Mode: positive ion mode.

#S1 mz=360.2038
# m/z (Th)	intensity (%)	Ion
70.065	12	C4H8N+
72.081	12	C4H10N+
81.070	4	C6H9+
84.082	10	C5H10N+
86.096	100	C5H12N+
87.100	4
102.091	75	C5H12NO+
116.071	13	C5H10NO2+
123.117	19	C9H15+
128.108	4	C7H14NO+
129.103	4
140.070	10	C7H10NO2+
143.119	4
164.107	18	C10H14NO+
166.125	8
182.120	4
185.094	6
199.181	31
200.128	48	C10H18NO3+
203.105	6
218.142	8
227.178	10
247.132	7	C15H19O3+
307.164	52
308.170	4
325.175	30
343.192	11
360.202	31	C17H30NO7+ precursor
Call: Best ion formula, uncertain: C17H30NO7+. A better scan would help confirm this. Eluted at 86 s.

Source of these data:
Species: Mus musculus
Instrument: Q-Exactive
Preparation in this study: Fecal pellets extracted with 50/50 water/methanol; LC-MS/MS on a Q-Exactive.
Sample metadata: material: feces; setting: On counter; medium: high-fat diet; latitude and longitude as deposited: 32.84 N, 117.26 W; dose: 4 weeks; treatment: room air control; time: collection 5; genotype: LDLR knockout; cage: 11; extract: 50/50 water/methanol
Title: Mouse Fecal Metabolites
Repository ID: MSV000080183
